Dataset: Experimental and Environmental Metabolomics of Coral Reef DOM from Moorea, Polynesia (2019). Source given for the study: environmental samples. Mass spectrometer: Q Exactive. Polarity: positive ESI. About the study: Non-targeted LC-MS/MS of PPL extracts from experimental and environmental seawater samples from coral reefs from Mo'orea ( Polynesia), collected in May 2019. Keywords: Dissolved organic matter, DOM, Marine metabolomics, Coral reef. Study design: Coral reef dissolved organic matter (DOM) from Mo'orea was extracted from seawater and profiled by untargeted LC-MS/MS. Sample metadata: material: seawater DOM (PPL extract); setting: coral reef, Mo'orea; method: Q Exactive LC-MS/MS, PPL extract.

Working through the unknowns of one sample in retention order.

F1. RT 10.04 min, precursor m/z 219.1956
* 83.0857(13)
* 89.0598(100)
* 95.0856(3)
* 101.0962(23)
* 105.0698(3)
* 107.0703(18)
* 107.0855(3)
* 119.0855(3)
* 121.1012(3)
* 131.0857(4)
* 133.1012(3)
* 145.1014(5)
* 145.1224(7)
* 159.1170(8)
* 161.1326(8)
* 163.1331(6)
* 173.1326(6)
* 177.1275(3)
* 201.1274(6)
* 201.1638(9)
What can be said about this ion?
[M+H]+ of C12H26O3; a weak lead is 1-[2-(2-butoxyethoxy)ethoxy]butane, CCCCOCCOCCOCCCC or something close to it. Likely class: Organooxygen compounds.
Fragment ions: m/z 83.0857 C6H11+; m/z 101.0962 C6H13O+; m/z 107.0703 C4H11O3+; m/z 145.1224 C8H17O2+ (loss of C4H10O); m/z 163.1331 C8H19O3+ (loss of C4H8)

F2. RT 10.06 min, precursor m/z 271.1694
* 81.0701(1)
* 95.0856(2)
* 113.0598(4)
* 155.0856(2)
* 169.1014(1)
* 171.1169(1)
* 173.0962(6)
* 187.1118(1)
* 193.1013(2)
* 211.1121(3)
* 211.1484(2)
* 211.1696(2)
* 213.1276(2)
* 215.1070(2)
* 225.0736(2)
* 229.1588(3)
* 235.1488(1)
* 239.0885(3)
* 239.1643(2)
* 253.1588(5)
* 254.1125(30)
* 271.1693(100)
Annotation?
The ion is C18H23O2+.

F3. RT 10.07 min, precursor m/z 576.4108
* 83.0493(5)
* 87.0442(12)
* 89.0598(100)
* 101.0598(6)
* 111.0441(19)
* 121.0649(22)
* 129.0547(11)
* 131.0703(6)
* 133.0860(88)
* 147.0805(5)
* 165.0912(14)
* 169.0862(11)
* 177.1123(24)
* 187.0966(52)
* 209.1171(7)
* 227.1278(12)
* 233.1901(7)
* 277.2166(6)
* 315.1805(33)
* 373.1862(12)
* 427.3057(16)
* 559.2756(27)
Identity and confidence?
[M+NH4]+ of C30H54O9; a weak lead is CCCCCCCCc1ccc(OCCOCCOCCOCCOCCOCCOCCOCCO)cc1 or something close to it.
Possible structures for C30H54O9 [M+NH4]+ (probability): Anapoe-X-114, CC(C)(C)CC(C)(C)c1ccc(OCCOCCOCCOCCOCCOCCOCCOCCO)cc1: 0.13; CCCCCCCCc1ccc(OCCOCCOCCOCCOCCOCCOCCOCCO)cc1: 0.09; other: 0.78
Fragment ions: m/z 83.0493 C5H7O+; m/z 87.0442 C4H7O2+; m/z 89.0598 C4H9O2+; m/z 101.0598 C5H9O2+; m/z 111.0441 C6H7O2+; m/z 121.0649 C8H9O+; m/z 129.0547 C6H9O3+; m/z 131.0703 C6H11O3+; m/z 133.0860 C6H13O3+; m/z 147.0805 C10H11O+; m/z 165.0912 C10H13O2+; m/z 169.0862 C9H13O3+; m/z 177.1123 C8H17O4+; m/z 187.0966 C9H15O4+; m/z 209.1171 C12H17O3+; m/z 227.1278 C12H19O4+; m/z 233.1901 C16H25O+; m/z 277.2166 C18H29O2+; m/z 315.1805 C16H27O6+; m/z 427.3057 C24H43O6+

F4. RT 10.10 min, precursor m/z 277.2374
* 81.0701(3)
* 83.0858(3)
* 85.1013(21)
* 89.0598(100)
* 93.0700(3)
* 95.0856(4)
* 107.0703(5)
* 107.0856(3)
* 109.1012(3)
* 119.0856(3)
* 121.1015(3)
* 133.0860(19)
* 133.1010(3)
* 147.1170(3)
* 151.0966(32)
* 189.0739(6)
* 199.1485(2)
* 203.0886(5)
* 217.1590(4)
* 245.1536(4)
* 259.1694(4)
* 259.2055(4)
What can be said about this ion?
Likely 2-[2-(2-nonoxyethoxy)ethoxy]ethanol, CCCCCCCCCOCCOCCOCCO (C15H32O4, [M+H]+).
Possible structures for C15H32O4 [M+H]+ (probability): 2-[2-(2-nonoxyethoxy)ethoxy]ethanol, CCCCCCCCCOCCOCCOCCO: 0.71; 2-[2-[2-(2-methyloctoxy)ethoxy]ethoxy]ethanol, CCCCCCC(C)COCCOCCOCCO: 0.03; other: 0.26
Fragment ions: m/z 85.1013 C6H13+ (piece *CCCCCC); m/z 107.0703 C4H11O3+ (piece *OCCOCCO); m/z 151.0966 C6H15O4+ (piece *OCCOCCOCCO)

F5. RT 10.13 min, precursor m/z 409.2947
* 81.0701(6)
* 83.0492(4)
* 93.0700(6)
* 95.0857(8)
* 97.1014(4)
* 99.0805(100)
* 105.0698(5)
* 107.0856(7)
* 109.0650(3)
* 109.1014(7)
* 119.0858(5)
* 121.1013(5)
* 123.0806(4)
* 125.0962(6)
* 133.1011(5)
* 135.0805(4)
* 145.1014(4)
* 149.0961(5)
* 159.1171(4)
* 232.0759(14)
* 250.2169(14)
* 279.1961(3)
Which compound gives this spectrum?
C24H41O5+; most likely C24H40O5 as [M+H]+. No structure assigned.
Fragment ions: m/z 81.0701 C6H9+; m/z 83.0492 C5H7O+; m/z 93.0700 C7H9+; m/z 95.0857 C7H11+; m/z 99.0805 C6H11O+; m/z 105.0698 C8H9+; m/z 107.0856 C8H11+; m/z 109.1014 C8H13+; m/z 119.0858 C9H11+; m/z 121.1013 C9H13+; m/z 125.0962 C8H13O+; m/z 133.1011 C10H13+; m/z 145.1014 C11H13+; m/z 149.0961 C10H13O+

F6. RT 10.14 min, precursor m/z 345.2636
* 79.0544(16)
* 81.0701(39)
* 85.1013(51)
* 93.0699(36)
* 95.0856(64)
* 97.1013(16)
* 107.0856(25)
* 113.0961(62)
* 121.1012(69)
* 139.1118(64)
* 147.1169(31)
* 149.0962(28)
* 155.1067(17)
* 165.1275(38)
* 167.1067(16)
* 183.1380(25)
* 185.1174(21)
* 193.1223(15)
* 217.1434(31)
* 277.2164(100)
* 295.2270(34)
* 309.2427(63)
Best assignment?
Tentatively the lipid FA 18:1;O3 methyl ester (C19H36O5, [M+H]+).
Fragment ions: m/z 79.0544 C6H7+; m/z 81.0701 C6H9+; m/z 85.1013 C6H13+; m/z 93.0699 C7H9+; m/z 95.0856 C7H11+; m/z 97.1013 C7H13+; m/z 107.0856 C8H11+; m/z 113.0961 C7H13O+; m/z 121.1012 C9H13+; m/z 139.1118 C9H15O+; m/z 147.1169 C11H15+; m/z 149.0962 C10H13O+; m/z 155.1067 C9H15O2+; m/z 165.1275 C11H17O+; m/z 167.1067 C10H15O2+; m/z 183.1380 C11H19O2+; m/z 185.1174 C10H17O3+; m/z 217.1434 C11H21O4+; m/z 277.2164 C18H29O2+ (loss of CH8O3); m/z 295.2270 C18H31O3+ (loss of CH6O2); m/z 309.2427 C19H33O3+ (loss of 2 H2O)

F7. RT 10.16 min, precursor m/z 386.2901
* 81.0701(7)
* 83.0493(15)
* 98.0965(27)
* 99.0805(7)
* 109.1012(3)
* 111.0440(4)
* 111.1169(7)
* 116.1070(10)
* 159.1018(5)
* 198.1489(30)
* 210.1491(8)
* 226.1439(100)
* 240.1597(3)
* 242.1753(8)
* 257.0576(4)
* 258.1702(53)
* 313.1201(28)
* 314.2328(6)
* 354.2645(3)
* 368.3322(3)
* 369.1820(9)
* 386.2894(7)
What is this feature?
C21H40NO5+; most likely C21H39NO5 as [M+H]+. No structure assigned.
Fragment ions: m/z 81.0701 C6H9+; m/z 83.0493 C5H7O+; m/z 98.0965 C6H12N+; m/z 99.0805 C6H11O+; m/z 111.0440 C6H7O2+; m/z 111.1169 C8H15+; m/z 116.1070 C6H14NO+; m/z 159.1018 C8H15O3+; m/z 198.1489 C11H20NO2+; m/z 210.1491 C12H20NO2+; m/z 226.1439 C12H20NO3+; m/z 242.1753 C13H24NO3+; m/z 258.1702 C13H24NO4+; m/z 314.2328 C17H32NO4+ (loss of C4H8O); m/z 386.2894 C21H40NO5+ precursor

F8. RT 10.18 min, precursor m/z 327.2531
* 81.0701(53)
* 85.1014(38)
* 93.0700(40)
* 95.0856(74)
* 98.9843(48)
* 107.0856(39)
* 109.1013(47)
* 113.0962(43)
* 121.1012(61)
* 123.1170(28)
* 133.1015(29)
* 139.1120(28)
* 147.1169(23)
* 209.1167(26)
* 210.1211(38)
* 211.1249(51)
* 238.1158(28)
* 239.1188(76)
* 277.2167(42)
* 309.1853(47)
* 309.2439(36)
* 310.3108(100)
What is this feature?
C19H35O4+; most likely C19H34O4 as [M+H]+. No structure assigned.
Fragment ions: m/z 81.0701 C6H9+; m/z 85.1014 C6H13+; m/z 93.0700 C7H9+; m/z 95.0856 C7H11+; m/z 107.0856 C8H11+; m/z 109.1013 C8H13+; m/z 113.0962 C7H13O+; m/z 121.1012 C9H13+; m/z 123.1170 C9H15+; m/z 133.1015 C10H13+; m/z 139.1120 C9H15O+; m/z 147.1169 C11H15+; m/z 277.2167 C18H29O2+ (loss of CH6O2)

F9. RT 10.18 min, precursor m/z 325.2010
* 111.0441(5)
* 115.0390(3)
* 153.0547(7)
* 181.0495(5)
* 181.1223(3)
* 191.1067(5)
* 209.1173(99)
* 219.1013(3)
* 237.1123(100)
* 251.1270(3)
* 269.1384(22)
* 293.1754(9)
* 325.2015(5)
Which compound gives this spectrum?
C18H29O5+; most likely C18H28O5 as [M+H]+. No structure assigned.
Fragment ions: m/z 111.0441 C6H7O2+; m/z 153.0547 C8H9O3+; m/z 181.0495 C9H9O4+; m/z 191.1067 C12H15O2+; m/z 209.1173 C12H17O3+; m/z 237.1123 C13H17O4+ (loss of C5H12O); m/z 269.1384 C14H21O5+ (loss of C4H8); m/z 293.1754 C17H25O4+ (loss of CH4O); m/z 325.2015 C18H29O5+ precursor

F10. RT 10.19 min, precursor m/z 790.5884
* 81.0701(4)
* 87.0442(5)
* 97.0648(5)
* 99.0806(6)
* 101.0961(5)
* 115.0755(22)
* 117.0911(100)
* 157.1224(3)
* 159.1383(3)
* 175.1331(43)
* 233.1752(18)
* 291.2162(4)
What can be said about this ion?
Likely CC(O)COC(C)COC(C)COC(C)COC(C)COC(C)COC(C)COC(C)COC(C)COC(C)COC(C)COC(C)COC(C)CO (C39H80O14, [M+NH4]+). Likely class: Organooxygen compounds.
Possible structures for C39H80O14 [M+NH4]+ (probability): CC(O)COC(C)COC(C)COC(C)COC(C)COC(C)COC(C)COC(C)COC(C)COC(C)COC(C)COC(C)COC(C)CO: 0.76; other: 0.24
Fragment ions: m/z 87.0442 C4H7O2+; m/z 97.0648 C6H9O+; m/z 99.0806 C6H11O+; m/z 101.0961 C6H13O+; m/z 115.0755 C6H11O2+; m/z 117.0911 C6H13O2+; m/z 175.1331 C9H19O3+; m/z 233.1752 C12H25O4+

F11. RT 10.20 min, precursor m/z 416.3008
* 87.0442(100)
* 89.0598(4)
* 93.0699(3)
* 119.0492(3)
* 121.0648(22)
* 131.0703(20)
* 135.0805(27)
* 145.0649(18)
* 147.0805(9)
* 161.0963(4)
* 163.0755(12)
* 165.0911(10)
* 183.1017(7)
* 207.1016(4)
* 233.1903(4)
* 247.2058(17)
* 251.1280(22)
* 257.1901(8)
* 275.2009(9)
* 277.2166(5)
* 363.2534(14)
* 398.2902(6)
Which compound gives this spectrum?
Tentative composition C22H42NO6+.
Fragment ions: m/z 87.0442 C4H7O2+; m/z 121.0648 C8H9O+; m/z 131.0703 C6H11O3+; m/z 135.0805 C9H11O+; m/z 145.0649 C10H9O+; m/z 147.0805 C10H11O+; m/z 161.0963 C11H13O+; m/z 163.0755 C10H11O2+; m/z 165.0911 C10H13O2+; m/z 183.1017 C10H15O3+; m/z 363.2534 C22H35O4+ (loss of 2 H2O + NH3); m/z 398.2902 C22H40NO5+ (loss of H2O)

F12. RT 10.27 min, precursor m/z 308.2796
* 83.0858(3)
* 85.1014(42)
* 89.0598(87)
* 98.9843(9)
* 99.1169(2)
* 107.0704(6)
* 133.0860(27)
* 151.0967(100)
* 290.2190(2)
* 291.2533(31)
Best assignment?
[M+NH4]+ of C16H34O4; a weak lead is 2-[2-(2-decoxyethoxy)ethoxy]ethanol, CCCCCCCCCCOCCOCCOCCO or something close to it. Likely class: Organooxygen compounds.
Possible structures for C16H34O4 [M+NH4]+ (probability): 2-[2-(2-decoxyethoxy)ethoxy]ethanol, CCCCCCCCCCOCCOCCOCCO: 0.56; 2-[2-[2-(8-methylnonoxy)ethoxy]ethoxy]ethanol, CC(C)CCCCCCCOCCOCCOCCO: 0.11; other: 0.33
Fragment ions: m/z 85.1014 C6H13+; m/z 107.0704 C4H11O3+; m/z 151.0967 C6H15O4+; m/z 291.2533 C16H35O4+ (loss of NH3)

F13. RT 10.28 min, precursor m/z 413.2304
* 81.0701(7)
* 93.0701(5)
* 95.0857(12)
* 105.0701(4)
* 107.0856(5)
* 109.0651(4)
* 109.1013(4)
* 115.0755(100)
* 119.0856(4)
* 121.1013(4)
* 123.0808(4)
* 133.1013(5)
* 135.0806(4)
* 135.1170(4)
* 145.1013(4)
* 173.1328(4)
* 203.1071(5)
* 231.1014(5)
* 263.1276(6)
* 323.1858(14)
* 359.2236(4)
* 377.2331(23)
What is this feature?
Tentative composition C23H34NaO5+. Another ion of the same compound would help confirm this.
Fragment ions: m/z 81.0701 C6H9+; m/z 93.0701 C7H9+; m/z 95.0857 C7H11+; m/z 107.0856 C8H11+; m/z 109.1013 C8H13+; m/z 115.0755 C6H11O2+; m/z 119.0856 C9H11+; m/z 123.0808 C8H11O+; m/z 133.1013 C10H13+; m/z 145.1013 C11H13+; m/z 203.1071 C13H15O2+; m/z 231.1014 C14H15O3+; m/z 263.1276 C15H19O4+; m/z 323.1858 C18H27O5+ (loss of C5H7Na); m/z 377.2331 C22H33O5+ (loss of CHNa)

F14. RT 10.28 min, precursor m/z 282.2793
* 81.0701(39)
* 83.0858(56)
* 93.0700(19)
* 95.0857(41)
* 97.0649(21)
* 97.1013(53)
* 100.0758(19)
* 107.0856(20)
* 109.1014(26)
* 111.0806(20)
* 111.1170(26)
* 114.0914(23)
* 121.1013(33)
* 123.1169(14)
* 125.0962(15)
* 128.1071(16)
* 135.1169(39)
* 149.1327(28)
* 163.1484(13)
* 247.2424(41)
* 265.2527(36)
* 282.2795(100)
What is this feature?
Tentatively the lipid FA 18:1 amide (C18H35NO, [M+H]+).
Fragment ions: m/z 81.0701 C6H9+; m/z 83.0858 C6H11+; m/z 93.0700 C7H9+; m/z 95.0857 C7H11+; m/z 97.0649 C6H9O+; m/z 97.1013 C7H13+; m/z 100.0758 C5H10NO+; m/z 107.0856 C8H11+; m/z 109.1014 C8H13+; m/z 111.0806 C7H11O+; m/z 111.1170 C8H15+; m/z 114.0914 C6H12NO+; m/z 121.1013 C9H13+; m/z 123.1169 C9H15+; m/z 125.0962 C8H13O+; m/z 128.1071 C7H14NO+; m/z 135.1169 C10H15+; m/z 149.1327 C11H17+; m/z 247.2424 C18H31+ (loss of H2O + NH3); m/z 265.2527 C18H33O+ (loss of NH3); m/z 282.2795 C18H36NO+ precursor

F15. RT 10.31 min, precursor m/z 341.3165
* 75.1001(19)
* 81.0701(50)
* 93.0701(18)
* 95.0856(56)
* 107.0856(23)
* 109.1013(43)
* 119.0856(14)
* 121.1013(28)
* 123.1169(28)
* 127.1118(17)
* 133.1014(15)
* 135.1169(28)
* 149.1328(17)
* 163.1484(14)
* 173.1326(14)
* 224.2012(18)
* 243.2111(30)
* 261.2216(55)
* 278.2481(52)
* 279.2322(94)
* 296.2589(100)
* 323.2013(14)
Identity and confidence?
Tentative composition C20H41N2O2+. Another ion of the same compound would help confirm this.
Fragment ions: m/z 81.0701 C6H9+; m/z 93.0701 C7H9+; m/z 95.0856 C7H11+; m/z 107.0856 C8H11+; m/z 109.1013 C8H13+; m/z 119.0856 C9H11+; m/z 121.1013 C9H13+; m/z 123.1169 C9H15+; m/z 127.1118 C8H15O+; m/z 133.1014 C10H13+; m/z 135.1169 C10H15+; m/z 149.1328 C11H17+; m/z 163.1484 C12H19+; m/z 173.1326 C13H17+; m/z 224.2012 C14H26NO+; m/z 278.2481 C18H32NO+ (loss of C2H9NO); m/z 296.2589 C18H34NO2+ (loss of C2H7N)

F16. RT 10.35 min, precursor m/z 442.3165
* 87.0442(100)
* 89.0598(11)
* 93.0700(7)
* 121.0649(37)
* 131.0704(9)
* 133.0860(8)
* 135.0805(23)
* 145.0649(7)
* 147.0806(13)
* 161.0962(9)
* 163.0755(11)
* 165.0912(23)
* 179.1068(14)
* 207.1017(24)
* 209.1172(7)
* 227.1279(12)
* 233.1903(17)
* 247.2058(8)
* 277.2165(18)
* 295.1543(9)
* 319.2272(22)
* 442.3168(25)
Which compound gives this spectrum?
C24H44NO6+; most likely C24H40O6 as [M+NH4]+. No structure assigned.
Fragment ions: m/z 87.0442 C4H7O2+; m/z 93.0700 C7H9+; m/z 121.0649 C8H9O+; m/z 131.0704 C6H11O3+; m/z 135.0805 C9H11O+; m/z 145.0649 C10H9O+; m/z 147.0806 C10H11O+; m/z 161.0962 C11H13O+; m/z 163.0755 C10H11O2+; m/z 165.0912 C10H13O2+; m/z 179.1068 C11H15O2+; m/z 207.1017 C12H15O3+; m/z 209.1172 C12H17O3+; m/z 227.1279 C12H19O4+; m/z 233.1903 C16H25O+; m/z 247.2058 C17H27O+; m/z 277.2165 C18H29O2+; m/z 442.3168 C24H44NO6+ precursor

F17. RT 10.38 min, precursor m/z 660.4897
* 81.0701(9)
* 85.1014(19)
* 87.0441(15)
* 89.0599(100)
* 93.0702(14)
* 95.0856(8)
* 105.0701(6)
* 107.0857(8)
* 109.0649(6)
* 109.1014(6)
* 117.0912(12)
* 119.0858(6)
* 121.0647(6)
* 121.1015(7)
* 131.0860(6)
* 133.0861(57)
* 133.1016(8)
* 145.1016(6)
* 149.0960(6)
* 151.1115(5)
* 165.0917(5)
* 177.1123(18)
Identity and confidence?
[M+NH4]+ of C32H66O12; a weak lead is CCCCCCCCCCOCCOCCOCCOCCOCCOCCOCCOCCOCCOCCOCCO or something close to it. Likely class: Organooxygen compounds.
Possible structures for C32H66O12 [M+NH4]+ (probability): CCCCCCCCCCOCCOCCOCCOCCOCCOCCOCCOCCOCCOCCOCCO: 0.37; other: 0.63
Fragment ions: m/z 81.0701 C6H9+; m/z 85.1014 C6H13+; m/z 87.0441 C4H7O2+; m/z 89.0599 C4H9O2+; m/z 93.0702 C7H9+; m/z 95.0856 C7H11+; m/z 105.0701 C8H9+; m/z 107.0857 C8H11+; m/z 109.0649 C7H9O+; m/z 109.1014 C8H13+; m/z 117.0912 C6H13O2+; m/z 119.0858 C9H11+; m/z 121.0647 C8H9O+; m/z 121.1015 C9H13+; m/z 131.0860 C10H11+; m/z 133.0861 C6H13O3+; m/z 133.1016 C10H13+; m/z 145.1016 C11H13+; m/z 149.0960 C10H13O+; m/z 151.1115 C10H15O+; m/z 165.0917 C10H13O2+; m/z 177.1123 C8H17O4+

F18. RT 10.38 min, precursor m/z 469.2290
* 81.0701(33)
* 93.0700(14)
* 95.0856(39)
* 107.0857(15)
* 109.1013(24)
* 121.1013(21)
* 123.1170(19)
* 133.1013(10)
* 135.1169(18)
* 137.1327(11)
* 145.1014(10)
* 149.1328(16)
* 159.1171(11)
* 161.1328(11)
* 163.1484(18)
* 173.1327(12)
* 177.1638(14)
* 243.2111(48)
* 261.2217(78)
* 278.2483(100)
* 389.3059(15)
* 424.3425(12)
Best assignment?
Ranked ion formulas (unconfirmed): C21H33N4O8+ 0.17. Low-mass fragments fit 173.1327 C13H17+, 163.1484 C12H19+, 161.1328 C12H17+, 159.1171 C12H15+, 149.1328 C11H17+, 145.1014 C11H13+, 137.1327 C10H17+, 135.1169 C10H15+, 133.1013 C10H13+, 123.1170 C9H15+, 121.1013 C9H13+, 109.1013 C8H13+, 107.0857 C8H11+, 95.0856 C7H11+, 93.0700 C7H9+, 81.0701 C6H9+.

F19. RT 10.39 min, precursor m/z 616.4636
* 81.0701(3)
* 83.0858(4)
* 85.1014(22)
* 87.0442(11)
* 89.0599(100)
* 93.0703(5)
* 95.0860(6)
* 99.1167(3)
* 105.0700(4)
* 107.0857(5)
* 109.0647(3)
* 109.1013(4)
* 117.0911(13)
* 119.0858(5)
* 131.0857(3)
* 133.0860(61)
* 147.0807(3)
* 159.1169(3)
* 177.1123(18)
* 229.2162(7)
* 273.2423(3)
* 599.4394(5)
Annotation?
[M+NH4]+ of C30H62O11; a weak lead is CCCCCCCCCCOCCOCCOCCOCCOCCOCCOCCOCCOCCOCCO or something close to it.
Possible structures for C30H62O11 [M+NH4]+ (probability): CCCCCCCCCCOCCOCCOCCOCCOCCOCCOCCOCCOCCOCCO: 0.35; other: 0.65
Fragment ions: m/z 83.0858 C6H11+; m/z 85.1014 C6H13+; m/z 87.0442 C4H7O2+; m/z 89.0599 C4H9O2+; m/z 93.0703 C7H9+; m/z 95.0860 C7H11+; m/z 107.0857 C8H11+; m/z 109.1013 C8H13+; m/z 117.0911 C6H13O2+; m/z 119.0858 C9H11+; m/z 133.0860 C6H13O3+; m/z 177.1123 C8H17O4+; m/z 229.2162 C14H29O2+

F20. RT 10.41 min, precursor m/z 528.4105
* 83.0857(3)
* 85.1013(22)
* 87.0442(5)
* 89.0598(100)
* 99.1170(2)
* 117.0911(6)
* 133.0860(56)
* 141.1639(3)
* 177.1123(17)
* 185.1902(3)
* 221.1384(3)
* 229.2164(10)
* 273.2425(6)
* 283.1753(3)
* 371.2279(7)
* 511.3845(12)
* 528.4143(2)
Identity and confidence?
[M+NH4]+ of C26H54O9; a weak lead is CCCCCCCCCCOCCOCCOCCOCCOCCOCCOCCOCCO or something close to it.
Possible structures for C26H54O9 [M+NH4]+ (probability): CCCCCCCCCCOCCOCCOCCOCCOCCOCCOCCOCCO: 0.70; other: 0.30
Fragment ions: m/z 85.1013 C6H13+; m/z 87.0442 C4H7O2+; m/z 89.0598 C4H9O2+; m/z 117.0911 C6H13O2+; m/z 133.0860 C6H13O3+; m/z 177.1123 C8H17O4+; m/z 229.2164 C14H29O2+; m/z 273.2425 C16H33O3+; m/z 371.2279 C16H35O9+; m/z 511.3845 C26H55O9+ (loss of NH3); m/z 528.4143 C26H58NO9+ precursor

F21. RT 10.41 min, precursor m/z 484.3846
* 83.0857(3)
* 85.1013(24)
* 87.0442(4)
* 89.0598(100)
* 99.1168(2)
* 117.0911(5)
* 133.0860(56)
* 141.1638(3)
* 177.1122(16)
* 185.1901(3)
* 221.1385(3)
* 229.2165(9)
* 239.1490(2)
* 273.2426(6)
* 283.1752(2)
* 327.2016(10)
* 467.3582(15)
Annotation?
[M+NH4]+ of C24H50O8; a weak lead is CCCCCCCCCCOCCOCCOCCOCCOCCOCCOCCO or something close to it.
Possible structures for C24H50O8 [M+NH4]+ (probability): CCCCCCCCCCOCCOCCOCCOCCOCCOCCOCCO: 0.66; other: 0.34
Fragment ions: m/z 85.1013 C6H13+; m/z 89.0598 C4H9O2+; m/z 117.0911 C6H13O2+; m/z 133.0860 C6H13O3+; m/z 177.1122 C8H17O4+; m/z 229.2165 C14H29O2+; m/z 327.2016 C14H31O8+; m/z 467.3582 C24H51O8+ (loss of NH3)

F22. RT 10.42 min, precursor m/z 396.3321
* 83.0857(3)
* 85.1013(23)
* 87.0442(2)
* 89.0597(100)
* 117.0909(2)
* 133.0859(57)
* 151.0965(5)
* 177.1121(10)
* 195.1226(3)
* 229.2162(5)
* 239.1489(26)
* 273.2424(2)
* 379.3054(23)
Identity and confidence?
[M+NH4]+ of C20H42O6; a weak lead is 2-[2-[2-[2-(2-decoxyethoxy)ethoxy]ethoxy]ethoxy]ethanol, CCCCCCCCCCOCCOCCOCCOCCOCCO or something close to it. Likely class: Organooxygen compounds.
Possible structures for C20H42O6 [M+NH4]+ (probability): 2-[2-[2-[2-(2-decoxyethoxy)ethoxy]ethoxy]ethoxy]ethanol, CCCCCCCCCCOCCOCCOCCOCCOCCO: 0.51; CCCCC(C)CCCCOCCOCCOCCOCCOCCO: 0.06; CCCCCCC(C)CCOCCOCCOCCOCCOCCO: 0.05; CC(C)CCCCCCCOCCOCCOCCOCCOCCO: 0.04; CCCCCC(C)CCCOCCOCCOCCOCCOCCO: 0.04; other: 0.30
Fragment ions: m/z 85.1013 C6H13+; m/z 89.0597 C4H9O2+; m/z 133.0859 C6H13O3+; m/z 151.0965 C6H15O4+; m/z 177.1121 C8H17O4+; m/z 239.1489 C10H23O6+; m/z 379.3054 C20H43O6+ (loss of NH3)
